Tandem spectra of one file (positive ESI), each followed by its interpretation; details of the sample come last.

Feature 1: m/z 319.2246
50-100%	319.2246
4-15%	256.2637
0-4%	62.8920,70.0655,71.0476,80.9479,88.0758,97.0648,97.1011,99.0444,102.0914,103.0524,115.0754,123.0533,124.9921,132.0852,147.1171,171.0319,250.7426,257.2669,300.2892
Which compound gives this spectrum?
By mass alone: 115.0754 C6H11O2+, 102.0914 C5H12NO+, 99.0444 C5H7O2+, 97.1011 C7H13+, 97.0648 C6H9O+, 88.0758 C4H10NO+, 70.0655 C4H8N+. Commonly read as 70.0655 (proline immonium), though other structures fit. No formula scored well. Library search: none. Retention 4.2 min.

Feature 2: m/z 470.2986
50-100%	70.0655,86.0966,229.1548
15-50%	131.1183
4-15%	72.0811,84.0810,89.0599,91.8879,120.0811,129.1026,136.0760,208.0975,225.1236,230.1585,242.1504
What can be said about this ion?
[M+H]+ of C22H39N5O6; a weak lead is CCC(C)C(NC(=O)C1CCCN1C(=O)C(CCC(N)=O)NC(=O)C(N)CC(C)C)C(=O)O or something close to it. Estimated probability 0.52. Retention 2.5 min.
Peaks: m/z 70.0655 C4H8N+; m/z 72.0811 C4H10N+; m/z 84.0810 C5H10N+; m/z 86.0966 C5H12N+; m/z 120.0811 C8H10N+; m/z 129.1026 C6H13N2O+; m/z 131.1183 C6H15N2O+; m/z 136.0760 C8H10NO+; m/z 208.0975 C11H14NO3+; m/z 225.1236 C11H17N2O3+; m/z 229.1548 C11H21N2O3+; m/z 242.1504 C11H20N3O3+

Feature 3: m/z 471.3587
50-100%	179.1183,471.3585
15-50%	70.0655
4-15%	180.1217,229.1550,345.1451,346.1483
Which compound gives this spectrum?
Ion formula probably C29H47N2O3+. This ion alone may not settle the call. Estimated probability 0.80. Retention 3.5 min.
Peaks: m/z 70.0655 C4H8N+; m/z 179.1183 C10H15N2O+; m/z 229.1550 C11H21N2O3+; m/z 471.3585 C29H47N2O3+ (precursor)

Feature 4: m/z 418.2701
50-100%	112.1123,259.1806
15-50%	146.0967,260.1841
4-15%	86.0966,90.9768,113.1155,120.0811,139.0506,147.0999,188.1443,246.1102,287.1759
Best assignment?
Ion formula probably C23H36N3O4+. Estimated probability 0.64. Retention 4.0 min.
Peaks: m/z 86.0966 C5H12N+; m/z 112.1123 C7H14N+; m/z 120.0811 C8H10N+; m/z 139.0506 C6H7N2O2+; m/z 146.0967 C10H12N+; m/z 188.1443 C13H18N+; m/z 259.1806 C16H23N2O+; m/z 287.1759 C17H23N2O2+

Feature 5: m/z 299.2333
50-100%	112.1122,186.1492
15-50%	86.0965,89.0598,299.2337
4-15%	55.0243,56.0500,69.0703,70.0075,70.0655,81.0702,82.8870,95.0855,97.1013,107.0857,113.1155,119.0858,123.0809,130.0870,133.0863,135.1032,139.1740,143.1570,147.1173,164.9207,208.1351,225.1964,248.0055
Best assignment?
C16H31N2O3+; most likely C16H30N2O3 as [M+H]+. No structure assigned. Likely class: Carboxylic acids and derivatives. Estimated probability 0.80. Retention 3.6 min.
Peaks: m/z 56.0500 C3H6N+; m/z 69.0703 C5H9+; m/z 70.0655 C4H8N+; m/z 81.0702 C6H9+; m/z 86.0965 C5H12N+; m/z 95.0855 C7H11+; m/z 97.1013 C7H13+; m/z 107.0857 C8H11+; m/z 112.1122 C7H14N+; m/z 119.0858 C9H11+; m/z 123.0809 C8H11O+; m/z 130.0870 C6H12NO2+; m/z 147.1173 C11H15+; m/z 186.1492 C10H20NO2+; m/z 225.1964 C13H25N2O+; m/z 299.2337 C16H31N2O3+ (precursor)

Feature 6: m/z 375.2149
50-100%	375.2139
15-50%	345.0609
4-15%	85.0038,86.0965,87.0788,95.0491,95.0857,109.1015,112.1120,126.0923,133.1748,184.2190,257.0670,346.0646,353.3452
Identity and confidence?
By mass alone: 112.1120 C7H14N+, 109.1015 C8H13+, 95.0857 C7H11+, 95.0491 C6H7O+, 86.0965 C5H12N+. Commonly read as 86.0965 (leucine or isoleucine immonium), though other structures fit. No formula scored well. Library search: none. Retention 3.6 min.

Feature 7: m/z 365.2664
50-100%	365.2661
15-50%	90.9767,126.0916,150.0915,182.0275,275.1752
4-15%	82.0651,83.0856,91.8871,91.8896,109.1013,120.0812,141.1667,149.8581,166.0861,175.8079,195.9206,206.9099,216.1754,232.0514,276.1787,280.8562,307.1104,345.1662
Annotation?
By mass alone: 150.0915 C9H12NO+, 126.0916 C7H12NO+, 120.0812 C8H10N+, 109.1013 C8H13+, 83.0856 C6H11+, 82.0651 C5H8N+. Commonly read as 120.0812 (phenylalanine immonium), though other structures fit. No formula scored well. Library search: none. Retention 3.8 min.

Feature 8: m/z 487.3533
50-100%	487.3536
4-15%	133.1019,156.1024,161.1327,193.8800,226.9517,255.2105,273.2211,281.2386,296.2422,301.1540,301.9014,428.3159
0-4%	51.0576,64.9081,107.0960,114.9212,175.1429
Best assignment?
Ion formula probably C29H47N2O4+. Retention 3.7 min.

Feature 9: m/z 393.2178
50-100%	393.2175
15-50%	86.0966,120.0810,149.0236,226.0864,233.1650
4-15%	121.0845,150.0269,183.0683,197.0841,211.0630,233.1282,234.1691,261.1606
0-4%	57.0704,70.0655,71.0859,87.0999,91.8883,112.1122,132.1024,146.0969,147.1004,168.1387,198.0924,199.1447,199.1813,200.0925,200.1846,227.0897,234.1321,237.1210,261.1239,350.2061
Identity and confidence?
Ion formula probably C24H29N2O3+. Estimated probability 0.50. Retention 3.1 min.
Peaks: m/z 57.0704 C4H9+; m/z 70.0655 C4H8N+; m/z 71.0859 C5H11+; m/z 86.0966 C5H12N+; m/z 112.1122 C7H14N+; m/z 120.0810 C8H10N+; m/z 132.1024 C6H14NO2+; m/z 146.0969 C10H12N+; m/z 149.0236 C8H5O3+; m/z 168.1387 C10H18NO+; m/z 183.0683 C12H9NO+•; m/z 197.0841 C13H11NO+•; m/z 198.0924 C13H12NO+; m/z 199.1447 C10H19N2O2+; m/z 211.0630 C13H9NO2+•; m/z 226.0864 C14H12NO2+; m/z 233.1282 C13H17N2O2+; m/z 233.1650 C14H21N2O+; m/z 261.1239 C14H17N2O3+; m/z 261.1606 C15H21N2O2+; m/z 393.2175 C24H29N2O3+ (precursor)

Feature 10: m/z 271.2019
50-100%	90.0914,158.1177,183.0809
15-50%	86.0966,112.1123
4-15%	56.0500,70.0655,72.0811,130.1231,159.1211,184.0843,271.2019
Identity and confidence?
By mass alone: 158.1177 C8H16NO2+, 112.1123 C7H14N+, 90.0914 C4H12NO+, 86.0966 C5H12N+, 72.0811 C4H10N+. Commonly read as 86.0966 (leucine or isoleucine immonium), though other structures fit. No formula scored well. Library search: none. Retention 2.9 min.

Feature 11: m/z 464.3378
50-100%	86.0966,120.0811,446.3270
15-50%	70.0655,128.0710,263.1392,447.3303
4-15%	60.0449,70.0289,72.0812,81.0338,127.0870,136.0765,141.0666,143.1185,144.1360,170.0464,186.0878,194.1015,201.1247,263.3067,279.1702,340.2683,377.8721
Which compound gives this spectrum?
C27H46NO5+; most likely C27H45NO5 as [M+H]+. No structure assigned. Estimated probability 0.82. Retention 2.8 min.
Peaks: m/z 60.0449 C2H6NO+; m/z 70.0289 C3H4NO+; m/z 70.0655 C4H8N+; m/z 72.0812 C4H10N+; m/z 81.0338 C5H5O+; m/z 86.0966 C5H12N+; m/z 120.0811 C8H10N+; m/z 128.0710 C6H10NO2+; m/z 136.0765 C8H10NO+; m/z 446.3270 C27H44NO4+
Possible structures for C27H45NO5 [M+H]+ (probability): CC1CCC2N(C1)CC1C(C(O)CC3(O)C1CC1C3CC(O)C3CC(O)CCC31C)C2(C)O: 18%; other: 82%

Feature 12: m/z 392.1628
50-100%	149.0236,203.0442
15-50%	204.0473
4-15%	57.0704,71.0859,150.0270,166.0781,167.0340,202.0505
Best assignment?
By mass alone: 71.0859 C5H11+, 57.0704 C4H9+. No formula scored well. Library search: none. Retention 3.8 min.

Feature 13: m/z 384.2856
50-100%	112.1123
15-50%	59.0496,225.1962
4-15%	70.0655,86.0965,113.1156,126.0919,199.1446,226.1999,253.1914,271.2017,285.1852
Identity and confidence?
C20H38N3O4+; most likely C20H37N3O4 as [M+H]+. No structure assigned. Estimated probability 0.81. Retention 3.5 min.
Peaks: m/z 59.0496 C3H7O+; m/z 70.0655 C4H8N+; m/z 86.0965 C5H12N+; m/z 112.1123 C7H14N+; m/z 126.0919 C7H12NO+; m/z 199.1446 C10H19N2O2+; m/z 225.1962 C13H25N2O+; m/z 253.1914 C14H25N2O2+; m/z 271.2017 C14H27N2O3+

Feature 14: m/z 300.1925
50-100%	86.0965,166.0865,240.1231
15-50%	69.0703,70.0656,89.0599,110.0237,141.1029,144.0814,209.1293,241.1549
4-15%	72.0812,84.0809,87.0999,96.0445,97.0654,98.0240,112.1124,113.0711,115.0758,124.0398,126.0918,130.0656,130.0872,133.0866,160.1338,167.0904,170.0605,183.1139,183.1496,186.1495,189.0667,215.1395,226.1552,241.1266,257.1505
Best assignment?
Precursor loses C3H9NO2 to 209.1293. By mass alone: 160.1338 C8H18NO2+, 141.1029 C7H13N2O+, 133.0866 C6H13O3+, 126.0918 C7H12NO+, 124.0398 C6H6NO2+, 115.0758 C6H11O2+, 113.0711 C5H9N2O+, 112.1124 C7H14N+, 110.0237 C5H4NO2+, 98.0240 C4H4NO2+, 97.0654 C6H9O+, 96.0445 C5H6NO+, 89.0599 C4H9O2+, 86.0965 C5H12N+, 84.0809 C5H10N+, 72.0812 C4H10N+, 70.0656 C4H8N+, 69.0703 C5H9+. Commonly read as 89.0599 (polyethylene glycol unit), 86.0965 (leucine or isoleucine immonium), 70.0656 (proline immonium), though other structures fit. Tentative formulas, best first: C14H26N3O4+, score 0.16. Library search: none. Retention 2.8 min.

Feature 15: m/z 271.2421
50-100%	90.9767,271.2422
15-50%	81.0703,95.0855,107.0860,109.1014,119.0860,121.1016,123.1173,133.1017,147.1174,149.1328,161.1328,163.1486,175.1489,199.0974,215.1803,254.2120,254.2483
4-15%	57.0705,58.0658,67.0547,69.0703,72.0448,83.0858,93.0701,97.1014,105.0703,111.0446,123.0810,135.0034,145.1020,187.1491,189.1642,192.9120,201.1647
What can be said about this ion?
Ion formula C20H31+; adduct and structure open. Estimated probability 1.00. Retention 4.5 min.
Peaks: m/z 57.0705 C4H9+; m/z 67.0547 C5H7+; m/z 69.0703 C5H9+; m/z 81.0703 C6H9+; m/z 83.0858 C6H11+; m/z 93.0701 C7H9+; m/z 95.0855 C7H11+; m/z 97.1014 C7H13+; m/z 105.0703 C8H9+; m/z 107.0860 C8H11+; m/z 109.1014 C8H13+; m/z 119.0860 C9H11+; m/z 121.1016 C9H13+; m/z 123.1173 C9H15+; m/z 133.1017 C10H13+; m/z 145.1020 C11H13+; m/z 147.1174 C11H15+; m/z 149.1328 C11H17+; m/z 161.1328 C12H17+; m/z 163.1486 C12H19+; m/z 175.1489 C13H19+; m/z 187.1491 C14H19+; m/z 189.1642 C14H21+; m/z 201.1647 C15H21+; m/z 215.1803 C16H23+; m/z 271.2422 C20H31+ (precursor)

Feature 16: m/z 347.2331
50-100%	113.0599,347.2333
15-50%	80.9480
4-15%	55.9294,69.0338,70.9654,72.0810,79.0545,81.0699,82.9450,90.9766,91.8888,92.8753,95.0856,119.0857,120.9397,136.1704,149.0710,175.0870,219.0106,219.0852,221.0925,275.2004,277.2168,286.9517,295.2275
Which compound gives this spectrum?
C20H31N2O3+; most likely C20H30N2O3 as [M+H]+. No structure assigned. This scan alone may not settle the call. Estimated probability 0.80. Retention 4.3 min.
Peaks: m/z 69.0338 C4H5O+; m/z 72.0810 C4H10N+; m/z 79.0545 C6H7+; m/z 81.0699 C6H9+; m/z 95.0856 C7H11+; m/z 113.0599 C6H9O2+; m/z 119.0857 C9H11+; m/z 149.0710 C8H9N2O+; m/z 175.0870 C10H11N2O+; m/z 221.0925 C11H13N2O3+; m/z 275.2004 C18H27O2+; m/z 277.2168 C18H29O2+; m/z 347.2333 C20H31N2O3+ (precursor)

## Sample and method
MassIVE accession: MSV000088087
